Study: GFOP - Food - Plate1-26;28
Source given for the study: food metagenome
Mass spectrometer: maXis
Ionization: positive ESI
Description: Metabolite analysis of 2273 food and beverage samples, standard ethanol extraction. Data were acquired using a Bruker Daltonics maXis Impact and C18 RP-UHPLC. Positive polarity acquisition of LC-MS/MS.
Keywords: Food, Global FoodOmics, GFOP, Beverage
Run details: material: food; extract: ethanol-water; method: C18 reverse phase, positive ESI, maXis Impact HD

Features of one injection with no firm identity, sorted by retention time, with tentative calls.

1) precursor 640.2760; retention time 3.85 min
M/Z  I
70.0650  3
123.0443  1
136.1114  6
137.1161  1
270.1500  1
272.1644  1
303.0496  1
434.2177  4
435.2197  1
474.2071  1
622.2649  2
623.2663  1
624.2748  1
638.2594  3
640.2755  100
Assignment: Mass differences fit H2O to 622.2649. Tentative formulas, best first: C34H42NO11+, score 0.80; C32H43NNaO11+, score 0.08. If C34H42NO11+: peaks explained: 622.2649 C34H40NO10+, 474.2071 C32H28NO3+, 434.2177 C23H32NO7+, 303.0496 C15H11O7+, 272.1644 C17H22NO2+, 270.1500 C17H20NO2+, 136.1114 C9H14N+, 123.0443 C7H7O2+, 70.0650 C4H8N+. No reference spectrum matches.

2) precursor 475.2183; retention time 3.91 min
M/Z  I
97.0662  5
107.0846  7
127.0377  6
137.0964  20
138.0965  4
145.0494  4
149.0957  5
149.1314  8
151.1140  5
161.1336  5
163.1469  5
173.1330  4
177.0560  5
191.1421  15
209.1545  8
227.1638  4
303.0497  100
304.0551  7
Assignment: Tentative composition C22H35O11+. This scan alone may not settle the call. Some main peaks are unassigned, so the spectrum may be mixed.

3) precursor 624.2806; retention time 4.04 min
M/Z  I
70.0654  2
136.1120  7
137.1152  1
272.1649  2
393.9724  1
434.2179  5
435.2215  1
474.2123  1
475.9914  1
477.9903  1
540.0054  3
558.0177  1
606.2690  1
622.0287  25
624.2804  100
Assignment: By mass alone: 136.1120 C9H14N+, 70.0654 C4H8N+. Formula: undetermined. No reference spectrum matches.

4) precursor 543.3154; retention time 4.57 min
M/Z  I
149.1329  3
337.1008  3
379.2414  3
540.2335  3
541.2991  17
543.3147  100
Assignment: By mass alone: 149.1329 C11H17+. Tentative formulas, best first: C32H47O5S+, score 0.27. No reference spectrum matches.

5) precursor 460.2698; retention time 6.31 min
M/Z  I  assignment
83.0492  2
91.0524  2
107.0849  11  C8H11+
111.0416  3
119.0857  100  C9H11+
120.0891  8
129.0547  7  C6H9O3+
130.0558  2
133.0665  5
135.0802  58  C9H11O+
136.0848  7
147.0673  4
281.1379  6  C15H21O5+
415.2065  4
Assignment: Tentative composition C26H38NO6+. This scan alone may not settle the call. (p = 0.70)

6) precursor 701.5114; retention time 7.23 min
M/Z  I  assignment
95.0870  6
109.1019  7  C8H13+
121.1011  4
151.1487  4
183.0410  15  C5H12O5P+
239.2386  7
263.2372  10  C18H31O+
313.2736  6  C19H37O3+
314.2867  4
573.4880  5  C37H65O4+
575.5043  100  C37H67O4+
576.5095  45
577.5131  8
600.5104  4
Assignment: [M+H]+ of C39H73O8P; a weak lead is 1-palmitoyl-2-linoleoyl-glycero-3-phosphoethanol, CCCCCC=CCC=CCCCCCCCC(=O)OC(COC(=O)CCCCCCCCCCCCCCC)COP(=O)(O)OCC or something close to it. (p = 0.55).
Ranked candidates for C39H73O8P [M+H]+: 1-palmitoyl-2-linoleoyl-glycero-3-phosphoethanol, CCCCCC=CCC=CCCCCCCCC(=O)OC(COC(=O)CCCCCCCCCCCCCCC)COP(=O)(O)OCC: 55%; CCCCCC=CCC=CCCCCCCCC(=O)OCC(COP(=O)(O)OCC)OC(=O)CCCCCCCCCCCCCCC: 13%; CCCCCC=CCC=CCCCCCCCC(=O)OC(COC(=O)C(C)CCCCCCCCCCCCC)COP(=O)(O)OCC: 3%; none of these: 29%

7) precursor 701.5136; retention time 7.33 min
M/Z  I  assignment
109.1026  6
123.1177  6  C9H15+
137.1310  4
183.0423  12  C5H12O5P+
239.2409  5
263.2408  5
264.2421  4
313.2702  16
575.5026  100  C37H67O4+
576.5111  45  C37H68O4+•
577.5093  12
600.5188  4
602.5259  5
Assignment: [M+H]+ of C39H73O8P; a weak lead is 1-palmitoyl-2-linoleoyl-glycero-3-phosphoethanol, CCCCCC=CCC=CCCCCCCCC(=O)OC(COC(=O)CCCCCCCCCCCCCCC)COP(=O)(O)OCC or something close to it. Class: Glycerophospholipids. (p = 0.55).
Ranked candidates for C39H73O8P [M+H]+: 1-palmitoyl-2-linoleoyl-glycero-3-phosphoethanol, CCCCCC=CCC=CCCCCCCCC(=O)OC(COC(=O)CCCCCCCCCCCCCCC)COP(=O)(O)OCC: 55%; CCCCCC=CCC=CCCCCCCCC(=O)OCC(COP(=O)(O)OCC)OC(=O)CCCCCCCCCCCCCCC: 13%; CCCCCC=CCC=CCCCCCCCC(=O)OC(COC(=O)C(C)CCCCCCCCCCCCC)COP(=O)(O)OCC: 3%; none of these: 29%

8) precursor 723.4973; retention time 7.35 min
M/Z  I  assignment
109.0984  8
148.9981  19  C2H7NaO4P+
183.0408  12
261.2263  10
263.2372  14  C18H31O+
313.2766  8
337.2769  15
549.4908  68
550.4911  27
551.4982  14
575.5051  14  C37H67O4+
597.4867  100
598.4915  44
599.5009  25  C37H68NaO4+
600.5046  11
601.5198  20
602.5302  8
723.4907  33  C39H73NaO8P+ (precursor)
Assignment: Tentative composition C39H73NaO8P+. (p = 0.68).
Ranked candidates for C39H73O8P [M+Na]+: 1-palmitoyl-2-linoleoyl-glycero-3-phosphoethanol, CCCCCC=CCC=CCCCCCCCC(=O)OC(COC(=O)CCCCCCCCCCCCCCC)COP(=O)(O)OCC: 29%; CCCCCC=CCC=CCCCCCCCC(=O)OCC(COP(=O)(O)OCC)OC(=O)CCCCCCCCCCCCCCC: 10%; CCCCCC=CCC=CCCCCCCCC(=O)OC(COC(=O)C(C)CCCCCCCCCCCCC)COP(=O)(O)OCC: 8%; none of these: 53%

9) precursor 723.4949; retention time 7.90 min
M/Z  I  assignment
109.1014  9  C8H13+
121.1019  6  C9H13+
148.9969  24  C2H7NaO4P+
183.0394  8
263.2351  8  C16H32NaO+
270.3144  8
335.2605  10
337.2739  12  C21H37O3+
549.4898  64  C35H65O4+
550.4908  22
551.5029  7
575.4959  9
597.4881  100
598.4914  55  C37H67NaO4+•
599.5062  17
600.5078  8
601.5182  10  C37H70NaO4+
723.4934  18  C39H73NaO8P+ (precursor)
Assignment: Tentative composition C39H73NaO8P+. (p = 0.68).
Ranked candidates for C39H73O8P [M+Na]+: 1-palmitoyl-2-linoleoyl-glycero-3-phosphoethanol, CCCCCC=CCC=CCCCCCCCC(=O)OC(COC(=O)CCCCCCCCCCCCCCC)COP(=O)(O)OCC: 29%; CCCCCC=CCC=CCCCCCCCC(=O)OCC(COP(=O)(O)OCC)OC(=O)CCCCCCCCCCCCCCC: 10%; CCCCCC=CCC=CCCCCCCCC(=O)OC(COC(=O)C(C)CCCCCCCCCCCCC)COP(=O)(O)OCC: 8%; none of these: 53%

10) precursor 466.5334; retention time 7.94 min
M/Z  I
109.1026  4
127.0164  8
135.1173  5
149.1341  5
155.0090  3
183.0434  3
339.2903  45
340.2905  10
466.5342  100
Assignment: Tentative composition C32H68N+. This scan alone may not settle the call.

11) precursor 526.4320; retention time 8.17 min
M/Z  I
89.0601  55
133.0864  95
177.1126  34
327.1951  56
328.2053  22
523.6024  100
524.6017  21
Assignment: Ion formula C27H60NO8+; adduct and structure open. This scan alone may not settle the call.

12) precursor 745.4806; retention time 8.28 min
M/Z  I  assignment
148.9970  64  C2H7NaO4P+
195.0025  71  C3H9NaO6P+
571.4717  20
572.4747  12
573.4866  23
575.5032  100
576.5068  35
577.5186  13
597.4891  13  C39H65O4+
598.4837  11
599.5005  11
601.5209  16  C39H69O4+
603.5340  64  C39H71O4+
604.5380  29
619.4672  42
620.4764  17
743.4850  24
745.4778  70  C41H71NaO8P+ (precursor)
Assignment: C41H71NaO8P+; most likely C41H71O8P as [M+Na]+. No structure assigned. (p = 0.84).
Ranked candidates for C41H71O8P [M+Na]+: CCC=CCC=CCC=CCCCCCCCC(=O)OC(COC(=O)CCCCCCCC=CCC=CCCCCC)COP(=O)(O)OCC: 30%; CCC=CCC=CCC=CCC=CCCCCCCC(=O)OC(COC(=O)CCCCCCCC=CCCCCCC)COP(=O)(O)OCC: 4%; none of these: 66%

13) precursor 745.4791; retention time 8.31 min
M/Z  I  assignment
95.0853  11  C7H11+
148.9973  48  C2H7NaO4P+
195.0033  70  C3H9NaO6P+
263.2398  8
337.2730  9  C21H37O3+
467.2548  8
571.4686  17  C35H64NaO4+
573.4940  9
575.5038  100  C37H67O4+
576.5054  36
577.5130  13
597.4878  18
603.5336  53  C39H71O4+
604.5411  20
619.4691  44
620.4725  21
743.4780  15
745.4788  60  C41H71NaO8P+ (precursor)
Assignment: C41H71NaO8P+; most likely C41H71O8P as [M+Na]+. No structure assigned. (p = 0.84).
Ranked candidates for C41H71O8P [M+Na]+: CCC=CCC=CCC=CCCCCCCCC(=O)OC(COC(=O)CCCCCCCC=CCC=CCCCCC)COP(=O)(O)OCC: 30%; CCC=CCC=CCC=CCC=CCCCCCCC(=O)OC(COC(=O)CCCCCCCC=CCCCCCC)COP(=O)(O)OCC: 4%; none of these: 66%

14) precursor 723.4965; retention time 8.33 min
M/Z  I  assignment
95.0850  6  C7H11+
109.0999  5
123.1160  6  C9H15+
148.9969  18  C2H7NaO4P+
183.0429  7
261.2213  5  C18H29O+
263.2381  9  C18H31O+
335.2570  5
337.2735  13  C21H37O3+
549.4891  43  C35H65O4+
550.4917  22
551.4987  7  C33H68NaO4+
575.5044  7  C37H67O4+
597.4882  100
598.4916  35
599.4998  15  C37H68NaO4+
601.5203  9
723.4916  19  C39H73NaO8P+ (precursor)
Assignment: Tentative composition C39H73NaO8P+. (p = 0.68).
Ranked candidates for C39H73O8P [M+Na]+: 1-palmitoyl-2-linoleoyl-glycero-3-phosphoethanol, CCCCCC=CCC=CCCCCCCCC(=O)OC(COC(=O)CCCCCCCCCCCCCCC)COP(=O)(O)OCC: 29%; CCCCCC=CCC=CCCCCCCCC(=O)OCC(COP(=O)(O)OCC)OC(=O)CCCCCCCCCCCCCCC: 10%; CCCCCC=CCC=CCCCCCCCC(=O)OC(COC(=O)C(C)CCCCCCCCCCCCC)COP(=O)(O)OCC: 8%; none of these: 53%

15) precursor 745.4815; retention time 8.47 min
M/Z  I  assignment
148.9970  63  C2H7NaO4P+
195.0036  74  C3H9NaO6P+
263.2374  17  C18H31O+
337.2732  10  C21H37O3+
571.4725  17  C37H63O4+
573.4879  16
575.5026  100
576.5083  46
577.5184  10
597.4858  20
598.4942  11
599.5045  9  C39H67O4+
603.5338  77  C39H71O4+
604.5331  24
619.4699  42
620.4742  31
743.4363  29
745.4770  63  C41H71NaO8P+ (precursor)
Assignment: C41H71NaO8P+; most likely C41H71O8P as [M+Na]+. No structure assigned. (p = 0.84).
Ranked candidates for C41H71O8P [M+Na]+: CCC=CCC=CCC=CCCCCCCCC(=O)OC(COC(=O)CCCCCCCC=CCC=CCCCCC)COP(=O)(O)OCC: 30%; CCC=CCC=CCC=CCC=CCCCCCCC(=O)OC(COC(=O)CCCCCCCC=CCCCCCC)COP(=O)(O)OCC: 4%; none of these: 66%

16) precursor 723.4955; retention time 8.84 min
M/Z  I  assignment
95.0853  7  C7H11+
109.1005  6  C8H13+
135.1153  5
148.9973  23  C2H7NaO4P+
149.1343  5
183.0418  6
239.2374  5  C16H31O+
261.2225  7  C18H29O+
263.2367  7  C18H31O+
337.2735  10  C21H37O3+
549.4888  30  C35H65O4+
550.4924  10
575.5042  7  C37H67O4+
597.4867  100
598.4910  45
599.4969  15
601.5178  11  C37H70NaO4+
723.4930  19  C39H73NaO8P+ (precursor)
Assignment: Tentative composition C39H73NaO8P+. (p = 0.68).
Ranked candidates for C39H73O8P [M+Na]+: 1-palmitoyl-2-linoleoyl-glycero-3-phosphoethanol, CCCCCC=CCC=CCCCCCCCC(=O)OC(COC(=O)CCCCCCCCCCCCCCC)COP(=O)(O)OCC: 29%; CCCCCC=CCC=CCCCCCCCC(=O)OCC(COP(=O)(O)OCC)OC(=O)CCCCCCCCCCCCCCC: 10%; CCCCCC=CCC=CCCCCCCCC(=O)OC(COC(=O)C(C)CCCCCCCCCCCCC)COP(=O)(O)OCC: 8%; none of these: 53%

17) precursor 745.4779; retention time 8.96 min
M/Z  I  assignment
148.9975  96  C2H7NaO4P+
167.0082  12  C2H9NaO5P+
184.0739  12
195.0032  42  C3H9NaO6P+
571.4703  58
572.4742  23
573.4828  18  C35H66NaO4+
575.5042  86  C37H67O4+
576.5076  25
597.4833  27  C37H66NaO4+
601.5182  14
603.5327  66  C39H71O4+
604.5347  24
619.4707  63
620.4711  24
621.4842  15  C39H66NaO4+
743.4750  13
745.4747  100  C41H71NaO8P+ (precursor)
Assignment: C41H71NaO8P+; most likely C41H71O8P as [M+Na]+. No structure assigned. Class: Glycerophospholipids. This scan alone may not settle the call. (p = 0.80).
Ranked candidates for C41H71O8P [M+Na]+: CCC=CCC=CCC=CCCCCCCCC(=O)OC(COC(=O)CCCCCCCC=CCC=CCCCCC)COP(=O)(O)OCC: 30%; none of these: 70%

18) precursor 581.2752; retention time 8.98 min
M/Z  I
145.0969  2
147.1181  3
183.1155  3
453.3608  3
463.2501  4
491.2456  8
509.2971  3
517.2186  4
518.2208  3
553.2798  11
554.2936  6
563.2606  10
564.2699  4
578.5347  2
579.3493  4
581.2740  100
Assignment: Mass differences fit CO to 553.2798. By mass alone: 145.0969 C6H13N2O2+. Formula: undetermined. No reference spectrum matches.

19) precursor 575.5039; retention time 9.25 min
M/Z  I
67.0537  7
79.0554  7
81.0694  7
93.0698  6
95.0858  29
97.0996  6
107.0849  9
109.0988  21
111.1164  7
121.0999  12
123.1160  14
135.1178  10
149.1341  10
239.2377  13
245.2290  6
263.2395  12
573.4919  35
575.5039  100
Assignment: Tentative composition C37H67O4+. This spectrum alone may not be enough to confirm it.

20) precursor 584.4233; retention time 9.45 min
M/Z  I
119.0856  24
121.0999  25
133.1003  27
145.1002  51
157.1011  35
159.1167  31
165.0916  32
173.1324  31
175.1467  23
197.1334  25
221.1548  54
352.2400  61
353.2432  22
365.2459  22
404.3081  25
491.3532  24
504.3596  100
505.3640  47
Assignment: By mass alone: 173.1324 C13H17+, 165.0916 C10H13O2+, 159.1167 C12H15+, 157.1011 C12H13+, 133.1003 C10H13+, 119.0856 C9H11+. Formula: undetermined. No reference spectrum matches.

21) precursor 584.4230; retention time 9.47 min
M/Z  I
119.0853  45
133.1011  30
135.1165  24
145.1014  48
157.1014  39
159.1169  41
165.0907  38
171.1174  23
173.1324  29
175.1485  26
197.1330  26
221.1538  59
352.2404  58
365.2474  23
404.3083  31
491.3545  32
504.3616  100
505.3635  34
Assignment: By mass alone: 173.1324 C13H17+, 171.1174 C13H15+, 159.1169 C12H15+, 157.1014 C12H13+, 145.1014 C11H13+, 135.1165 C10H15+, 133.1011 C10H13+, 119.0853 C9H11+. Formula: undetermined. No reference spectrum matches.

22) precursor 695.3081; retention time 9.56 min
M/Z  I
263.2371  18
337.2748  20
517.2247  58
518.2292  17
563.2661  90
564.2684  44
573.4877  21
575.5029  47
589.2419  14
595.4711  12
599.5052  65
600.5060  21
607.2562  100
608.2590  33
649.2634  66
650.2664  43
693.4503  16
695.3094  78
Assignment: Mass differences fit C2H6O to 649.2634, C5H8O4 to 563.2661. Formula: undetermined. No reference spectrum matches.

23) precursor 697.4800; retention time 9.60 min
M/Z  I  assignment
95.0856  5  C7H11+
109.1011  3
123.1156  3
183.0404  8
239.2376  7  C16H31O+
263.2365  8  C18H31O+
313.2735  8  C19H37O3+
337.2748  6  C21H37O3+
355.2993  3
384.3265  31
385.3318  5
401.3521  15
573.4873  3
575.5028  100  C37H67O4+
576.5074  22
599.5031  6  C39H67O4+ loss of H3PO4
665.5984  13
666.6017  3
Assignment: C39H70O8P+; most likely C39H69O8P as [M+H]+. No structure assigned. (p = 0.78)

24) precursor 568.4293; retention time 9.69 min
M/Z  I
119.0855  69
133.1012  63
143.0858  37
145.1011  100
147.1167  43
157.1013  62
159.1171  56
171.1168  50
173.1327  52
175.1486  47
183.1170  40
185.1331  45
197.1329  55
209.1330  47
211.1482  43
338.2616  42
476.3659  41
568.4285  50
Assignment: By mass alone: 173.1327 C13H17+, 171.1168 C13H15+, 159.1171 C12H15+, 157.1013 C12H13+, 147.1167 C11H15+, 145.1011 C11H13+, 143.0858 C11H11+, 133.1012 C10H13+, 119.0855 C9H11+. Formula: undetermined. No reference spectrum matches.

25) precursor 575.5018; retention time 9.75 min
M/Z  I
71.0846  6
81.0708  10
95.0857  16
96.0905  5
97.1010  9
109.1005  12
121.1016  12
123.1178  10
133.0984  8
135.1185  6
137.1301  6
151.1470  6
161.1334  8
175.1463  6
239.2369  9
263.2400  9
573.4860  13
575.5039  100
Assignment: Tentative composition C37H67O4+. This scan alone may not settle the call.
